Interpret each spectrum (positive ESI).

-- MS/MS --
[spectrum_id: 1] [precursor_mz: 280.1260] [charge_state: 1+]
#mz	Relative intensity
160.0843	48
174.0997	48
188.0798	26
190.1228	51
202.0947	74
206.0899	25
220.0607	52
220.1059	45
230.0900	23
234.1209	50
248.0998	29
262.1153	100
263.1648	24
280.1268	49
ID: Mass differences fit H2O to 262.1153, CH4O to 248.0998, CH2O2 to 234.1209, C2H4O2 to 220.1059. No formula scored well. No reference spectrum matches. It comes off at 464 s.

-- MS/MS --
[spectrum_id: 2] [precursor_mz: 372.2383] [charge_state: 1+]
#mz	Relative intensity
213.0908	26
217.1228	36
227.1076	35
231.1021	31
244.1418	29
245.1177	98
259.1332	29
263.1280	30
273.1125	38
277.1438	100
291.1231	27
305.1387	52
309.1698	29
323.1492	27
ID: Ion C19H34NO6+, likely [M+NH4]+ of C19H30O6; structure open. Some main peaks are unassigned, so the spectrum may be mixed. It comes off at 469 s.

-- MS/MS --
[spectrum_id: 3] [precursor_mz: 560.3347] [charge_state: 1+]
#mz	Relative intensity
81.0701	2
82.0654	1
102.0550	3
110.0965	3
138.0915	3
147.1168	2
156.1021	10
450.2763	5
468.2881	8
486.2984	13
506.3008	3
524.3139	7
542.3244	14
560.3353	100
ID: Mass differences fit H2O to 542.3244, 2 H2O to 524.3139. Tentative formulas, best first: C28H51NO8P+ 0.84; C33H47NNaO5+ 0.11. If right, neutral C28H50NO8P, [M+H]+. Assuming C28H51NO8P+: assigned ions: 542.3244 C28H49NO7P+, 486.2984 C25H45NO6P+, 156.1021 C8H14NO2+. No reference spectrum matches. It comes off at 471 s.

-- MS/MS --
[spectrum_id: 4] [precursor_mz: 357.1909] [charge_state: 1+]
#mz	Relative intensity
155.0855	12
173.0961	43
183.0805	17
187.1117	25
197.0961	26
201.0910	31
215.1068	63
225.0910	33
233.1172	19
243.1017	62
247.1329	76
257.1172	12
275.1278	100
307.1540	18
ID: Ion C18H29O7+, likely [M+H]+ of C18H28O7; structure open. It comes off at 473 s.

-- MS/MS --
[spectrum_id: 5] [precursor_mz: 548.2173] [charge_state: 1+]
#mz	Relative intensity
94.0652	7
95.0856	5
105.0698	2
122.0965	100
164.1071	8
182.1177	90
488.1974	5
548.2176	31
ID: Small ions: 164.1071 C10H14NO+, 122.0965 C8H12N+, 94.0652 C6H8N+. Tentative formulas, best first: C24H40NO9P2+ 0.48; C20H38NO16+ 0.39; C33H30N3O5+ 0.08. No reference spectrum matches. It comes off at 475 s.

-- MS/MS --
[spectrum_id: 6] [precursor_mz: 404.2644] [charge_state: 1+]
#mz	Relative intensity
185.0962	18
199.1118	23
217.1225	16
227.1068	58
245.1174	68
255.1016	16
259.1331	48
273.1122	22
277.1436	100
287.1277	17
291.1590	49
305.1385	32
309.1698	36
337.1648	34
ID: Peaks explained: 309.1698 C17H25O5+, 291.1590 C17H23O4+, 217.1225 C14H17O2+, 199.1118 C14H15O+, 185.0962 C13H13O+. Ion C20H38NO7+, likely [M+NH4]+ of C20H34O7; structure open. Some main peaks are unassigned, so the spectrum may be mixed. It comes off at 481 s.

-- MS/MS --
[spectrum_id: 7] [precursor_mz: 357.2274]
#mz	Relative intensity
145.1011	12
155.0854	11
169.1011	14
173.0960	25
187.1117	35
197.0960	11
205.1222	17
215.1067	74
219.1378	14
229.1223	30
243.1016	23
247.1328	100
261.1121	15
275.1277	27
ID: Probably not a sample metabolite as such: calcium adduct ion, CaC14H36N3O3Na+. It comes off at 489 s.

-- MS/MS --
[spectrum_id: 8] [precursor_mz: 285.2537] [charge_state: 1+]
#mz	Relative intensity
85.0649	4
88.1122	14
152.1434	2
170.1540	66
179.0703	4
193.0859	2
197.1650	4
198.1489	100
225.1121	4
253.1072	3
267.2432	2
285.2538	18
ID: Tentatively N,N'-dipentylhexanediamide, CCCCCNC(=O)CCCCC(=O)NCCCCC (C16H32N2O2, [M+H]+). Likely class: Fatty Acyls. It comes off at 490 s.
Structure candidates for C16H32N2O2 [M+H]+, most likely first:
59% N,N'-dipentylhexanediamide, CCCCCNC(=O)CCCCC(=O)NCCCCC
6% N,N'-bis(3-methylbutyl)hexanediamide, CC(C)CCNC(=O)CCCCC(=O)NCCC(C)C
35% other

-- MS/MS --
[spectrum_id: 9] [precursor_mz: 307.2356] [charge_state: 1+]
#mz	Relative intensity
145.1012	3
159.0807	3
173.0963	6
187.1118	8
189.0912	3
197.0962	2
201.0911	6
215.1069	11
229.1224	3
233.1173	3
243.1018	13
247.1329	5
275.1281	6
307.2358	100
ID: Tentative composition C16H32N2NaO2+. Another ion of the same compound would help confirm this. It comes off at 491 s.

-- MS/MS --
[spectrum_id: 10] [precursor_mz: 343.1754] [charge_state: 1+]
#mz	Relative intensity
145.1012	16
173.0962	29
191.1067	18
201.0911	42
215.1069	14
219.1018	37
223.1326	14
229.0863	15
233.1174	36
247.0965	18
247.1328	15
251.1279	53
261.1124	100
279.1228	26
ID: Ion C17H27O7+, likely [M+H]+ of C17H26O7; structure open. It comes off at 491 s.

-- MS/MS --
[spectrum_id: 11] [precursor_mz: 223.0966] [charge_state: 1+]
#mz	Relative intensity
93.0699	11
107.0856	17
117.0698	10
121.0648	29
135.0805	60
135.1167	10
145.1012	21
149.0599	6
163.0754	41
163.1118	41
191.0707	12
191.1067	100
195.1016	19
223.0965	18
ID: Mass differences fit CO to 195.1016, CH4O to 191.0707, C2H4O2 to 163.0754. Ion formula C12H15O4+; adduct and structure open. It comes off at 492 s.

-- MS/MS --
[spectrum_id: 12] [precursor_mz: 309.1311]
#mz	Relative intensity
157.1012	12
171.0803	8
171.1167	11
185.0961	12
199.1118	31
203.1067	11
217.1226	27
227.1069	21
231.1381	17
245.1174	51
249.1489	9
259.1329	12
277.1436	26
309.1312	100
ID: Ion formula C14H22NaO6+; adduct and structure open. Another ion of the same compound would help confirm this. It comes off at 494 s.

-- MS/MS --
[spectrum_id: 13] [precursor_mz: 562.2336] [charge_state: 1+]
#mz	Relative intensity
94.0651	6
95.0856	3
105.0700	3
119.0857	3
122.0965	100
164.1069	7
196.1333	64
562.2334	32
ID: Small ions: 164.1069 C10H14NO+, 122.0965 C8H12N+, 94.0651 C6H8N+. Tentative formulas, best first: C21H40NO16+ 0.82; C34H32N3O5+ 0.15. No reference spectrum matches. It comes off at 505 s.

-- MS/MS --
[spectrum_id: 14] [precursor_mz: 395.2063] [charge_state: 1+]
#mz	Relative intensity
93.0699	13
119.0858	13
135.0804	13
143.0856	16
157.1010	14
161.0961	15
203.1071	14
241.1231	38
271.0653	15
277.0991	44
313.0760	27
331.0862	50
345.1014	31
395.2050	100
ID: Ion C21H31O7+, likely [M+H]+ of C21H30O7; structure open. A better scan would help confirm this. It comes off at 506 s.

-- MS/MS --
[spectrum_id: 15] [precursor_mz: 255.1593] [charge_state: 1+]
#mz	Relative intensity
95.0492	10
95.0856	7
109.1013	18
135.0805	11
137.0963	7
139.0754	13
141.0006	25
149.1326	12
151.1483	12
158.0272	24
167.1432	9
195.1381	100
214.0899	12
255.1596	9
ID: Mass differences fit C2H4O2 to 195.1381, C6H10O4 to 109.1013. Fragment formulas: 195.1381 C12H19O2+, 139.0754 C8H11O2+, 109.1013 C8H13+. Ion C14H23O4+, likely [M+H]+ of C14H22O4; structure open. It comes off at 508 s.

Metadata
Source given for the study: environmental samples
MS platform: Q Exactive
Sample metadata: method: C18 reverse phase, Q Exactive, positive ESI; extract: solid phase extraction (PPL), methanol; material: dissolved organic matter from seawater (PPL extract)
Dataset: Lab ETNP 2017 and 2018
MassIVE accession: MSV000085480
